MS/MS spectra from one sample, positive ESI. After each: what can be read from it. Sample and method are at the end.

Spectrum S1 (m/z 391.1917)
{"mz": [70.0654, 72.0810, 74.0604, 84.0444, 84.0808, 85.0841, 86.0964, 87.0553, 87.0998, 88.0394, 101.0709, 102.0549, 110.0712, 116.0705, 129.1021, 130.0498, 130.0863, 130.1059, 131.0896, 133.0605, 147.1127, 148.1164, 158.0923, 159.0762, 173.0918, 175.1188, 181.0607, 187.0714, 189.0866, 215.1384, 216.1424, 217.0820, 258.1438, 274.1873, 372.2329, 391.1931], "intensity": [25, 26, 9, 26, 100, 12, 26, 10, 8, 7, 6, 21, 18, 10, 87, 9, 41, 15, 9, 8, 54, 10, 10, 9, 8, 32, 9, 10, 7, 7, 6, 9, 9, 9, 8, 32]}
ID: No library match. No confident formula. Fragments with one fitting formula: 173.0918 C7H13N2O3+, 159.0762 C6H11N2O3+, 158.0923 C6H12N3O2+, 147.1127 C6H15N2O2+, 130.0863 C6H12NO2+, 130.0498 C5H8NO3+, 116.0705 C5H10NO2+, 110.0712 C5H8N3+, 102.0549 C4H8NO2+, 101.0709 C4H9N2O+, 88.0394 C3H6NO2+, 87.0553 C3H7N2O+, 86.0964 C5H12N+, 84.0808 C5H10N+, 84.0444 C4H6NO+, 74.0604 C3H8NO+, 72.0810 C4H10N+, 70.0654 C4H8N+. Possible markers: 110.0712 (histidine immonium), 86.0964 (leucine or isoleucine immonium), 84.0808 (lysine or pipecolate immonium). Observed at 17 s.

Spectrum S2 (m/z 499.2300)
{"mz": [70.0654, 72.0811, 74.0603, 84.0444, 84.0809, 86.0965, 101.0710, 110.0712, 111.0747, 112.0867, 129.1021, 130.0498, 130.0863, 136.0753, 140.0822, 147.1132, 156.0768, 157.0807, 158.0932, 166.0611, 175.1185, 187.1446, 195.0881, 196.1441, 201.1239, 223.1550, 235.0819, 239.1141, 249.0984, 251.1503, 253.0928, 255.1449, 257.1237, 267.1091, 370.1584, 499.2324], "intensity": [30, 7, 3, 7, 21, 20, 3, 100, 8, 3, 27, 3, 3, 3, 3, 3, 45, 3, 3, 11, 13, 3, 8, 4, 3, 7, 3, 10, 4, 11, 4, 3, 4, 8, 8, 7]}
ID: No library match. No confident formula. Fragments with one fitting formula: 156.0768 C6H10N3O2+, 110.0712 C5H8N3+, 86.0965 C5H12N+, 84.0809 C5H10N+, 84.0444 C4H6NO+, 72.0811 C4H10N+, 70.0654 C4H8N+. Possible markers: 110.0712 (histidine immonium), 86.0965 (leucine or isoleucine immonium), 84.0809 (lysine or pipecolate immonium). Observed at 17 s.

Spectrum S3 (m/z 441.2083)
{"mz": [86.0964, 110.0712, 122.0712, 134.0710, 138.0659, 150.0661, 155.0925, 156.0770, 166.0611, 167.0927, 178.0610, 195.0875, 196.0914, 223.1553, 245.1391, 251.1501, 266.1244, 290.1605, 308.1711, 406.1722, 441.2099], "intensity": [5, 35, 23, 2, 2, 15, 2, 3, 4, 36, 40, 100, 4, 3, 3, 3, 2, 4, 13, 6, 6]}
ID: Ion C18H29N6O7+, likely [M+H]+ of C18H28N6O7; structure open. Class: Polypeptides. Observed at 18 s.
Possible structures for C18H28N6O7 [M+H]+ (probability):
- CC(C)CC(NC(=O)C(Cc1cnc[nH]1)NC(=O)CN)C(=O)NC(CC(=O)O)C(=O)O (in silico), p=0.08
- CCC(C)C(NC(=O)C(Cc1cnc[nH]1)NC(=O)CN)C(=O)NC(CC(=O)O)C(=O)O (in silico), p=0.06
- other, p=0.86
Peak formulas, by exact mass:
- 441.2099: C18H29N6O7+ (precursor)
- 406.1722: C18H24N5O6+ (H2O + NH3 lost)
- 195.0875: C8H11N4O2+
- 178.0610: C8H8N3O2+
- 167.0927: C7H11N4O+
- 150.0661: C7H8N3O+
- 122.0712: C6H8N3+
- 110.0712: C5H8N3+
- 86.0964: C5H12N+

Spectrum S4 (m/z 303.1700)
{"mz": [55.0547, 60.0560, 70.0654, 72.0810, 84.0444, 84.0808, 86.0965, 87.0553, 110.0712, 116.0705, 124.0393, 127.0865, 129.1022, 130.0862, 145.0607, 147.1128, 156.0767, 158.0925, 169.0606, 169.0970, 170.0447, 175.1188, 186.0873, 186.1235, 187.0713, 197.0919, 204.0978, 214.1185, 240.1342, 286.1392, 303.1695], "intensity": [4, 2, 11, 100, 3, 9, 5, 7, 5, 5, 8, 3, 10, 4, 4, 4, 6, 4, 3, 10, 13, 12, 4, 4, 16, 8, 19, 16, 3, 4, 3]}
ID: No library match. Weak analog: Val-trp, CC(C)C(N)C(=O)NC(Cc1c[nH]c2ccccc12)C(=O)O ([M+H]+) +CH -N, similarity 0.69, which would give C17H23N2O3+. Ranked ion formulas (unconfirmed): C17H23N2O3+ 0.13. Fragments with one fitting formula: 169.0970 C8H13N2O2+, 124.0393 C6H6NO2+, 110.0712 C5H8N3+, 87.0553 C3H7N2O+, 86.0965 C5H12N+, 84.0808 C5H10N+, 72.0810 C4H10N+, 70.0654 C4H8N+. Observed at 19 s.

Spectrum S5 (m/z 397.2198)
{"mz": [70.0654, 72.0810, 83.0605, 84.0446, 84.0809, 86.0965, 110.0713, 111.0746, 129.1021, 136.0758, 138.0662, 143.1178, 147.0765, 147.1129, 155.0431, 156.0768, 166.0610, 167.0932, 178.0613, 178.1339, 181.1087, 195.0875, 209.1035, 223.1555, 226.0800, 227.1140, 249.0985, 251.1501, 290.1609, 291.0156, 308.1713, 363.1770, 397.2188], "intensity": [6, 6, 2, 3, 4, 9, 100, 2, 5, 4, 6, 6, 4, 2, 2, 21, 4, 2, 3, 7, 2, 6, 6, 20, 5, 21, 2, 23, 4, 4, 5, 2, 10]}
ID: [M+H]+ of C17H28N6O5; a weak lead is CC(C)CC(NC(=O)C(N)Cc1cnc[nH]1)C(=O)NC(CCC(N)=O)C(=O)O or something close to it. Observed at 19 s.
Possible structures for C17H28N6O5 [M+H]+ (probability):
- CC(C)CC(NC(=O)C(N)Cc1cnc[nH]1)C(=O)NC(CCC(N)=O)C(=O)O, p=0.06
- CCC(C)C(NC(=O)C(N)Cc1cnc[nH]1)C(=O)NC(CCC(N)=O)C(=O)O, p=0.04
- other, p=0.90
Peak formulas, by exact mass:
- 397.2188: C17H29N6O5+ (precursor)
- 308.1713: C14H22N5O3+ (C3H7NO2 lost)
- 251.1501: C12H19N4O2+ (C5H10N2O3 lost)
- 227.1140: C9H15N4O3+ (C8H14N2O2 lost)
- 223.1555: C11H19N4O+ (C6H10N2O4 lost)
- 209.1035: C9H13N4O2+ (C8H16N2O3 lost)
- 195.0875: C8H11N4O2+
- 178.1339: C10H16N3+
- 166.0610: C7H8N3O2+
- 156.0768: C6H10N3O2+
- 143.1178: C7H15N2O+
- 138.0662: C6H8N3O+
- 136.0758: C8H10NO+
- 110.0713: C5H8N3+
- 86.0965: C5H12N+
- 84.0809: C5H10N+
- 72.0810: C4H10N+
- 70.0654: C4H8N+

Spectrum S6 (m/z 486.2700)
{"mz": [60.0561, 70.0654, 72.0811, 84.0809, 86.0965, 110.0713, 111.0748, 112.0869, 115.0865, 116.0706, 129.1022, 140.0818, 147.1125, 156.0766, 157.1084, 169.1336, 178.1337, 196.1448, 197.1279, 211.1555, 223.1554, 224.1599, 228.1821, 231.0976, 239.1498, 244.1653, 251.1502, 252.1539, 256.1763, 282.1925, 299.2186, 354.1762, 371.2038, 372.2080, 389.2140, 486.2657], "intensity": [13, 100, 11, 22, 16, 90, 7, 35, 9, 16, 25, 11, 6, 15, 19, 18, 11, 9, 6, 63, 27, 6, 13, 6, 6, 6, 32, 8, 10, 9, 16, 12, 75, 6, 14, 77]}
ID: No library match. No confident formula. Fragments with one fitting formula: 169.1336 C9H17N2O+, 157.1084 C6H13N4O+, 156.0766 C6H10N3O2+, 147.1125 C6H15N2O2+, 140.0818 C6H10N3O+, 116.0706 C5H10NO2+, 115.0865 C5H11N2O+, 112.0869 C5H10N3+, 110.0713 C5H8N3+, 86.0965 C5H12N+, 84.0809 C5H10N+, 72.0811 C4H10N+, 70.0654 C4H8N+. Possible markers: 110.0713 (histidine immonium), 86.0965 (leucine or isoleucine immonium), 84.0809 (lysine or pipecolate immonium). Observed at 20 s.

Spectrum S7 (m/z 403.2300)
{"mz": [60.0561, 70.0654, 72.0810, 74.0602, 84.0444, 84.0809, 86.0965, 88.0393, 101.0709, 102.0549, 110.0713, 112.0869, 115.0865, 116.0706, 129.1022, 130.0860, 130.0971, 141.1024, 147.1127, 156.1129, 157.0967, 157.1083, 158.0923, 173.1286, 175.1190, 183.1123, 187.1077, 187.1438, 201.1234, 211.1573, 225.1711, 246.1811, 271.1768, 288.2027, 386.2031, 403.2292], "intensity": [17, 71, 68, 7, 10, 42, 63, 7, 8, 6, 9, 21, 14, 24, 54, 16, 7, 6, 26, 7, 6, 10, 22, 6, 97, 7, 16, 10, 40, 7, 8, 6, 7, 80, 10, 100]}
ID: Ion C16H31N6O6+, likely [M+H]+ of C16H30N6O6; structure open. Class: Polypeptides. Observed at 21 s.
Possible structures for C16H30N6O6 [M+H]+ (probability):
- aspartylleucylarginine, CC(C)CC(NC(=O)C(N)CC(=O)O)C(=O)NC(CCCN=C(N)N)C(=O)O, p=0.30
- Asp-Ile-Arg, CCC(C)C(NC(=O)C(N)CC(=O)O)C(=O)NC(CCCN=C(N)N)C(=O)O, p=0.25
- other, p=0.45
Peak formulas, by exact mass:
- 403.2292: C16H31N6O6+ (precursor)
- 386.2031: C16H28N5O6+ (NH3 lost)
- 288.2027: C12H26N5O3+ (C4H5NO3 lost)
- 271.1768: C12H23N4O3+ (C4H8N2O3 lost)
- 246.1811: C11H24N3O3+ (C5H7N3O3 lost)
- 225.1711: C11H21N4O+ (C5H10N2O5 lost)
- 201.1234: C9H17N2O3+
- 187.1438: C9H19N2O2+
- 187.1077: C8H15N2O3+
- 183.1123: C9H15N2O2+
- 175.1190: C6H15N4O2+
- 173.1286: C8H17N2O2+
- 158.0923: C6H12N3O2+
- 157.1083: C6H13N4O+
- 157.0967: C7H13N2O2+
- 156.1129: C7H14N3O+
- 147.1127: C6H15N2O2+
- 141.1024: C7H13N2O+
- 130.0971: C5H12N3O+
- 130.0860: C6H12NO2+
- 116.0706: C5H10NO2+
- 115.0865: C5H11N2O+
- 112.0869: C5H10N3+
- 110.0713: C5H8N3+
- 102.0549: C4H8NO2+
- 101.0709: C4H9N2O+
- 88.0393: C3H6NO2+
- 86.0965: C5H12N+
- 84.0809: C5H10N+
- 84.0444: C4H6NO+
- 74.0602: C3H8NO+
- 72.0810: C4H10N+
- 70.0654: C4H8N+

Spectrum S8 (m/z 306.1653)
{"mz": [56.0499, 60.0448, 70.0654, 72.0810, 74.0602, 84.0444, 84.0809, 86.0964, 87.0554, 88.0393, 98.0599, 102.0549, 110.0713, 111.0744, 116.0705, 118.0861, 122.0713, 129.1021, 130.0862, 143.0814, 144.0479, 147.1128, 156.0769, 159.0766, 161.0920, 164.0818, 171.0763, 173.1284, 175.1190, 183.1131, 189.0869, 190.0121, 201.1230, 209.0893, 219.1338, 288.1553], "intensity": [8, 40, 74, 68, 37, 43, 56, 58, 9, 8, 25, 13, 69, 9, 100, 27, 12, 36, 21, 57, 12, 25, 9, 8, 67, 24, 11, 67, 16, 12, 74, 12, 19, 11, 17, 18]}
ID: [M+H]+ of C12H23N3O6; a weak lead is Ser-Thr-Val, CC(C)C(NC(=O)C(NC(=O)C(N)CO)C(C)O)C(=O)O or something close to it. Observed at 22 s.
Possible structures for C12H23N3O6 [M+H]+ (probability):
- Ser-Thr-Val, CC(C)C(NC(=O)C(NC(=O)C(N)CO)C(C)O)C(=O)O, p=0.36
- other, p=0.64
Peak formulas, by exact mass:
- 288.1553: C12H22N3O5+ (H2O lost)
- 219.1338: C9H19N2O4+ (C3H5NO2 lost)
- 201.1230: C9H17N2O3+ (C3H7NO3 lost)
- 189.0869: C7H13N2O4+ (C5H11NO2 lost)
- 183.1131: C9H15N2O2+ (C3H9NO4 lost)
- 173.1284: C8H17N2O2+ (C4H7NO4 lost)
- 171.0763: C7H11N2O3+ (C5H13NO3 lost)
- 164.0818: C8H10N3O+ (C4H14O5 lost)
- 161.0920: C6H13N2O3+ (C6H11NO3 lost)
- 159.0766: C6H11N2O3+ (C6H13NO3 lost)
- 156.0769: C6H10N3O2+ (C6H14O4 lost)
- 147.1128: C6H15N2O2+ (C6H9NO4 lost)
- 143.0814: C6H11N2O2+ (C6H13NO4 lost)
- 130.0862: C6H12NO2+ (C6H12N2O4 lost)
- 122.0713: C6H8N3+ (C6H16O6 lost)
- 118.0861: C5H12NO2+ (C7H12N2O4 lost)
- 116.0705: C5H10NO2+ (C7H14N2O4 lost)
- 110.0713: C5H8N3+ (C7H16O6 lost)
- 102.0549: C4H8NO2+
- 98.0599: C5H8NO+
- 88.0393: C3H6NO2+
- 87.0554: C3H7N2O+
- 86.0964: C5H12N+
- 84.0809: C5H10N+
- 84.0444: C4H6NO+
- 74.0602: C3H8NO+
- 72.0810: C4H10N+
- 70.0654: C4H8N+
- 60.0448: C2H6NO+
- 56.0499: C3H6N+

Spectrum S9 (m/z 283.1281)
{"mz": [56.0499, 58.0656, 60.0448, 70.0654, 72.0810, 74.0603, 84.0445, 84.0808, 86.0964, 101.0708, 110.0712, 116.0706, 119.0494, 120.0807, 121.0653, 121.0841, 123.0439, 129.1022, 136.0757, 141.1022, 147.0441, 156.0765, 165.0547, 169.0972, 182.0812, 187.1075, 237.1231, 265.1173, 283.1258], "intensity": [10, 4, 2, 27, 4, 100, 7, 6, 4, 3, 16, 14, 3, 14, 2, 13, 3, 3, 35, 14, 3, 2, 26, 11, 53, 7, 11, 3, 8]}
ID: [M+H]+ of C13H18N2O5; probably Thr-Tyr, CC(O)C(N)C(=O)NC(Cc1ccc(O)cc1)C(=O)O or a near isomer. Class: Carboxylic acids and derivatives. Observed at 24 s.
Possible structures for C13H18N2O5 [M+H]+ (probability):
- Thr-Tyr, CC(O)C(N)C(=O)NC(Cc1ccc(O)cc1)C(=O)O, p=0.74
- other, p=0.26
Peak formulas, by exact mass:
- 283.1258: C13H19N2O5+ (precursor)
- 237.1231: C12H17N2O3+ (CH2O2 lost)
- 187.1075: C8H15N2O3+ (C5H4O2 lost)
- 182.0812: C9H12NO3+ (C4H7NO2 lost)
- 169.0972: C8H13N2O2+ (C5H6O3 lost)
- 165.0547: C9H9O3+ (C4H10N2O2 lost)
- 141.1022: C7H13N2O+ (C6H6O4 lost)
- 136.0757: C8H10NO+ (C5H9NO4 lost)
- 120.0807: C8H10N+ (C5H9NO5 lost)
- 116.0706: C5H10NO2+ (C8H9NO3 lost)
- 86.0964: C5H12N+ (C8H7NO5 lost)
- 84.0808: C5H10N+ (C8H9NO5 lost)
- 84.0445: C4H6NO+ (C9H13NO4 lost)
- 74.0603: C3H8NO+
- 72.0810: C4H10N+
- 70.0654: C4H8N+
- 58.0656: C3H8N+
- 56.0499: C3H6N+

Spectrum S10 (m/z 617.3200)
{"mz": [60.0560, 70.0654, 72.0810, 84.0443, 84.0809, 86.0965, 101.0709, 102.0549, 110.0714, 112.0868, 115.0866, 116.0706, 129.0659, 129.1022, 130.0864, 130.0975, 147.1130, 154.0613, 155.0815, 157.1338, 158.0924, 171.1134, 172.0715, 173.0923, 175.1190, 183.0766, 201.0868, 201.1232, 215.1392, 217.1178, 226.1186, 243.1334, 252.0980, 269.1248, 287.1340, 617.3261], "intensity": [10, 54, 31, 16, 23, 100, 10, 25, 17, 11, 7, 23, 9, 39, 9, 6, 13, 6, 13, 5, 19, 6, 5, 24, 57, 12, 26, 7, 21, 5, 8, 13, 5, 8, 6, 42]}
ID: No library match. No confident formula. Fragments with one fitting formula: 173.0923 C7H13N2O3+, 172.0715 C6H10N3O3+, 158.0924 C6H12N3O2+, 157.1338 C8H17N2O+, 155.0815 C7H11N2O2+, 154.0613 C6H8N3O2+, 147.1130 C6H15N2O2+, 130.0975 C5H12N3O+, 130.0864 C6H12NO2+, 129.0659 C5H9N2O2+, 116.0706 C5H10NO2+, 115.0866 C5H11N2O+, 112.0868 C5H10N3+, 110.0714 C5H8N3+, 102.0549 C4H8NO2+, 101.0709 C4H9N2O+, 86.0965 C5H12N+, 84.0809 C5H10N+, 84.0443 C4H6NO+, 72.0810 C4H10N+, 70.0654 C4H8N+. Possible markers: 110.0714 (histidine immonium), 86.0965 (leucine or isoleucine immonium), 84.0809 (lysine or pipecolate immonium). Observed at 26 s.

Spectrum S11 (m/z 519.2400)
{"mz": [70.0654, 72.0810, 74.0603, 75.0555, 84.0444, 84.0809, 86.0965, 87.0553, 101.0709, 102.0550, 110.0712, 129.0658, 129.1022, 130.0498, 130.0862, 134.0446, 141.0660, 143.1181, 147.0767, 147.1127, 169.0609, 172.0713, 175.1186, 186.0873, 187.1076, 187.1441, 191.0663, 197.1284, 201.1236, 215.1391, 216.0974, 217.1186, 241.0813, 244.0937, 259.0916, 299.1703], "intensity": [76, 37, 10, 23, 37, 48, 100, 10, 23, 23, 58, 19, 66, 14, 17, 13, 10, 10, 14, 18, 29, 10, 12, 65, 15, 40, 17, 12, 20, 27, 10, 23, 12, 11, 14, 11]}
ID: Ion C20H35N6O10+, likely [M+H]+ of C20H34N6O10; structure open. This scan alone may not settle the call. Observed at 26 s.
Possible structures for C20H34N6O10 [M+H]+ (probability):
- CC(NC(=O)C(CCC(N)=O)NC(=O)C(N)CC(=O)O)C(=O)NC(C(=O)NC(CO)C(=O)O)C(C)C (in silico), p=0.14
- other, p=0.86
Peak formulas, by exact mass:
- 259.0916: C10H15N2O6+
- 244.0937: C9H14N3O5+
- 241.0813: C10H13N2O5+
- 217.1186: C9H17N2O4+
- 216.0974: C8H14N3O4+
- 215.1391: C10H19N2O3+
- 201.1236: C9H17N2O3+
- 197.1284: C10H17N2O2+
- 191.0663: C6H11N2O5+
- 187.1441: C9H19N2O2+
- 187.1076: C8H15N2O3+
- 186.0873: C7H12N3O3+
- 175.1186: C6H15N4O2+
- 172.0713: C6H10N3O3+
- 169.0609: C7H9N2O3+
- 147.1127: C6H15N2O2+
- 147.0767: C5H11N2O3+
- 143.1181: C7H15N2O+
- 141.0660: C6H9N2O2+
- 134.0446: C4H8NO4+
- 130.0862: C6H12NO2+
- 130.0498: C5H8NO3+
- 129.0658: C5H9N2O2+
- 110.0712: C5H8N3+
- 102.0550: C4H8NO2+
- 101.0709: C4H9N2O+
- 87.0553: C3H7N2O+
- 86.0965: C5H12N+
- 84.0809: C5H10N+
- 84.0444: C4H6NO+
- 75.0555: C2H7N2O+
- 74.0603: C3H8NO+
- 72.0810: C4H10N+
- 70.0654: C4H8N+

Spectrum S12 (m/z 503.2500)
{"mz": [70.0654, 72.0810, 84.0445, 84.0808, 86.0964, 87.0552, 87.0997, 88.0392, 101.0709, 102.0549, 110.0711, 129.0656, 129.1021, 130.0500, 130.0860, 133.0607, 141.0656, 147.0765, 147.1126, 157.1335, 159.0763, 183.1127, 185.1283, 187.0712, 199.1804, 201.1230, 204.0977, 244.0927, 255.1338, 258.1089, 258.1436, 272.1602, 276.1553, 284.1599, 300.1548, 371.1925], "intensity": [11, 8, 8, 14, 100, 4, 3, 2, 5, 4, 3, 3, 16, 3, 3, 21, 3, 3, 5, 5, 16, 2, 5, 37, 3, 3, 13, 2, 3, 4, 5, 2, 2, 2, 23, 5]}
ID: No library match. Ranked ion formulas (unconfirmed): C25H35N4O7+ 0.21. Fragments with one fitting formula: 159.0763 C6H11N2O3+, 147.1126 C6H15N2O2+, 101.0709 C4H9N2O+, 86.0964 C5H12N+, 84.0808 C5H10N+, 84.0445 C4H6NO+, 72.0810 C4H10N+, 70.0654 C4H8N+. Possible markers: 86.0964 (leucine or isoleucine immonium). Observed at 28 s.

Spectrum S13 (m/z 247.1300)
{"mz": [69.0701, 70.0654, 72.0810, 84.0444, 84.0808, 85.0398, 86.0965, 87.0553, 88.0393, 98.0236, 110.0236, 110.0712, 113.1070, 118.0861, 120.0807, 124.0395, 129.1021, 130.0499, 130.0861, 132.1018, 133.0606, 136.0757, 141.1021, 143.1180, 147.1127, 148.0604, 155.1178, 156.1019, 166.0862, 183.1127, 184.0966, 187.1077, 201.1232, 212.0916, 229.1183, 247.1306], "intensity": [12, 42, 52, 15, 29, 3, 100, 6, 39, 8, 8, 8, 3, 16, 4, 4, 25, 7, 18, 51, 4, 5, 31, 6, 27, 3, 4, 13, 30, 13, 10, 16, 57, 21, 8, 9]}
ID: Ion C10H19N2O5+, likely [M+H]+ of C10H18N2O5; structure open. Class: Carboxylic acids and derivatives. Observed at 30 s.
Possible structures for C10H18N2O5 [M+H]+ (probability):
- Asp-Ile, CCC(C)C(NC(=O)C(N)CC(=O)O)C(=O)O, p=0.30
- aspartylleucine, CC(C)CC(NC(=O)C(N)CC(=O)O)C(=O)O, p=0.18
- other, p=0.52
Peak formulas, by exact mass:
- 247.1306: C10H19N2O5+ (precursor)
- 229.1183: C10H17N2O4+ (H2O lost)
- 212.0916: C10H14NO4+ (H2O + NH3 lost)
- 201.1232: C9H17N2O3+ (CH2O2 lost)
- 187.1077: C8H15N2O3+ (C2H4O2 lost)
- 184.0966: C9H14NO3+ (CH5NO2 lost)
- 183.1127: C9H15N2O2+ (CH2O2 + H2O lost)
- 166.0862: C9H12NO2+ (CH7NO3 lost)
- 156.1019: C8H14NO2+ (C2H5NO3 lost)
- 147.1127: C6H15N2O2+ (C4H4O3 lost)
- 143.1180: C7H15N2O+ (C3H4O4 lost)
- 141.1021: C7H13N2O+ (C3H6O4 lost)
- 136.0757: C8H10NO+ (C2H9NO4 lost)
- 133.0606: C4H9N2O3+ (C6H10O2 lost)
- 132.1018: C6H14NO2+ (C4H5NO3 lost)
- 130.0861: C6H12NO2+ (C4H7NO3 lost)
- 130.0499: C5H8NO3+ (C5H11NO2 lost)
- 124.0395: C6H6NO2+ (C4H13NO3 lost)
- 118.0861: C5H12NO2+ (C5H7NO3 lost)
- 110.0236: C5H4NO2+ (C5H15NO3 lost)
- 98.0236: C4H4NO2+ (C6H15NO3 lost)
- 88.0393: C3H6NO2+ (C7H13NO3 lost)
- 87.0553: C3H7N2O+ (C7H12O4 lost)
- 86.0965: C5H12N+ (C5H7NO5 lost)
- 84.0808: C5H10N+ (C5H9NO5 lost)
- 84.0444: C4H6NO+ (C6H13NO4 lost)
- 72.0810: C4H10N+ (C6H9NO5 lost)
- 70.0654: C4H8N+ (C6H11NO5 lost)
- 69.0701: C5H9+ (C5H10N2O5 lost)

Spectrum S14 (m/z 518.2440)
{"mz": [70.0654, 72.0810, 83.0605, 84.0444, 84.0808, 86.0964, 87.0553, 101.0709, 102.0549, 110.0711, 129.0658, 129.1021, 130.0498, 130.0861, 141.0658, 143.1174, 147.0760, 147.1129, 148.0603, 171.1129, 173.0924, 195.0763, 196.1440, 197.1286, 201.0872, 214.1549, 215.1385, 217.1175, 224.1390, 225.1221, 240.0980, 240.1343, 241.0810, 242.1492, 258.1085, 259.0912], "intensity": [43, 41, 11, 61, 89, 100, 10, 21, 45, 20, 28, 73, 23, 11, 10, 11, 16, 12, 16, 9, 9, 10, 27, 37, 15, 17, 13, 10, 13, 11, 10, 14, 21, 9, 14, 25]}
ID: Ion formula probably C21H36N5O10+. Observed at 33 s.
Peak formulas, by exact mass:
- 259.0912: C8H13N5O5+•
- 258.1085: C10H16N3O5+
- 242.1492: C11H20N3O3+
- 241.0810: C10H13N2O5+
- 240.1343: C11H18N3O3+
- 240.0980: C10H14N3O4+
- 225.1221: C9H15N5O2+•
- 224.1390: C11H18N3O2+
- 217.1175: C9H17N2O4+
- 215.1385: C10H19N2O3+
- 214.1549: C10H20N3O2+
- 201.0872: C8H13N2O4+
- 197.1286: C10H17N2O2+
- 196.1440: C10H18N3O+
- 195.0763: C9H11N2O3+
- 173.0924: C7H13N2O3+
- 171.1129: C8H15N2O2+
- 148.0603: C5H10NO4+
- 147.1129: C6H15N2O2+
- 147.0760: C5H11N2O3+
- 143.1174: C7H15N2O+
- 141.0658: C6H9N2O2+
- 130.0861: C6H12NO2+
- 130.0498: C5H8NO3+
- 129.0658: C5H9N2O2+
- 110.0711: C5H8N3+
- 102.0549: C4H8NO2+
- 101.0709: C4H9N2O+
- 87.0553: C3H7N2O+
- 86.0964: C5H12N+
- 84.0808: C5H10N+
- 84.0444: C4H6NO+
- 83.0605: C4H7N2+
- 72.0810: C4H10N+
- 70.0654: C4H8N+

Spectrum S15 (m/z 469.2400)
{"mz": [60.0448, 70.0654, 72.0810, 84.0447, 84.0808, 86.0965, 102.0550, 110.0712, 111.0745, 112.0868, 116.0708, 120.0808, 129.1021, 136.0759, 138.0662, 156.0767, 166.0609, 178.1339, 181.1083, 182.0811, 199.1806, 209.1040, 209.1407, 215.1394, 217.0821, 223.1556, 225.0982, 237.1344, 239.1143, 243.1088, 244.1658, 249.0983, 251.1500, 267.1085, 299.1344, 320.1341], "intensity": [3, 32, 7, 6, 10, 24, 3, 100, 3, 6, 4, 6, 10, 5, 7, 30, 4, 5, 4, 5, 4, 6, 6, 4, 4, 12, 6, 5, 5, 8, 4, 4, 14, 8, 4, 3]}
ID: Ion C20H33N6O7+, likely [M+H]+ of C20H32N6O7; structure open. Class: Polypeptides. This scan alone may not settle the call. Observed at 33 s.
Possible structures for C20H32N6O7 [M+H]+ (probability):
- CC(C)CC(NC(=O)C(C)NC(=O)C(CCC(=O)O)NC(=O)C(N)Cc1cnc[nH]1)C(=O)O (in silico), p=0.10
- CCC(C)C(NC(=O)C(C)NC(=O)C(CCC(=O)O)NC(=O)C(N)Cc1cnc[nH]1)C(=O)O (in silico), p=0.06
- other, p=0.84
Peak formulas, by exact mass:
- 267.1085: C11H15N4O4+
- 251.1500: C12H19N4O2+
- 244.1658: C11H22N3O3+
- 243.1088: C9H15N4O4+
- 239.1143: C10H15N4O3+
- 237.1344: C11H17N4O2+
- 225.0982: C9H13N4O3+
- 223.1556: C11H19N4O+
- 209.1040: C9H13N4O2+
- 199.1806: C11H23N2O+
- 182.0811: C9H12NO3+
- 178.1339: C10H16N3+
- 156.0767: C6H10N3O2+
- 138.0662: C6H8N3O+
- 136.0759: C8H10NO+
- 120.0808: C8H10N+
- 112.0868: C5H10N3+
- 110.0712: C5H8N3+
- 86.0965: C5H12N+
- 84.0808: C5H10N+
- 84.0447: C4H6NO+
- 72.0810: C4H10N+
- 70.0654: C4H8N+

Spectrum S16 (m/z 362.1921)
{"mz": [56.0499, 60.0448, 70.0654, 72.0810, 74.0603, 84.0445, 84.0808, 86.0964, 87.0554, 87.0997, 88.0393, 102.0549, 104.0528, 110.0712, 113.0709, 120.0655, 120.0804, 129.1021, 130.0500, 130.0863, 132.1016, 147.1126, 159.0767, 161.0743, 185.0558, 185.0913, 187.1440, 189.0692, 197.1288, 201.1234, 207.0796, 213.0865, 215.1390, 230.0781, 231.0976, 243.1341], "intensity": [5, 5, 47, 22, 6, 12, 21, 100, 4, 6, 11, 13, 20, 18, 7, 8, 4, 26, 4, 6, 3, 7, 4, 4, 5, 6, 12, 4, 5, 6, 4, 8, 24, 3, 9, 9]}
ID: [M+H]+ of C15H27N3O7; a weak lead is Ile-Glu-Thr, CCC(C)C(N)C(=O)NC(CCC(=O)O)C(=O)NC(C(=O)O)C(C)O or something close to it. Observed at 33 s.
Possible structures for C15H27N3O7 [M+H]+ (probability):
- Ile-Glu-Thr, CCC(C)C(N)C(=O)NC(CCC(=O)O)C(=O)NC(C(=O)O)C(C)O, p=0.42
- Leu-Glu-Thr, CC(C)CC(N)C(=O)NC(CCC(=O)O)C(=O)NC(C(=O)O)C(C)O, p=0.07
- other, p=0.51
Peak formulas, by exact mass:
- 243.1341: C11H19N2O4+ (C4H9NO3 lost)
- 231.0976: C9H15N2O5+ (C6H13NO2 lost)
- 215.1390: C10H19N2O3+ (C5H9NO4 lost)
- 213.0865: C9H13N2O4+ (C6H15NO3 lost)
- 201.1234: C9H17N2O3+ (C6H11NO4 lost)
- 197.1288: C10H17N2O2+ (C5H11NO5 lost)
- 187.1440: C9H19N2O2+ (C6H9NO5 lost)
- 185.0913: C8H13N2O3+ (C7H15NO4 lost)
- 185.0558: C7H9N2O4+ (C8H19NO3 lost)
- 147.1126: C6H15N2O2+
- 130.0863: C6H12NO2+
- 130.0500: C5H8NO3+
- 120.0655: C4H10NO3+
- 113.0709: C5H9N2O+
- 110.0712: C5H8N3+
- 102.0549: C4H8NO2+
- 88.0393: C3H6NO2+
- 87.0554: C3H7N2O+
- 86.0964: C5H12N+
- 84.0808: C5H10N+
- 84.0445: C4H6NO+
- 74.0603: C3H8NO+
- 72.0810: C4H10N+
- 70.0654: C4H8N+
- 60.0448: C2H6NO+
- 56.0499: C3H6N+

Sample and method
Sample origin: Mus musculus
Mass spectrometer: Q Exactive
Extract: methanol-water (1:1)
Material: ileum
Method: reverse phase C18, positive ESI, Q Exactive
Title: ABX 3D Mouse Plates 1-16
Accession: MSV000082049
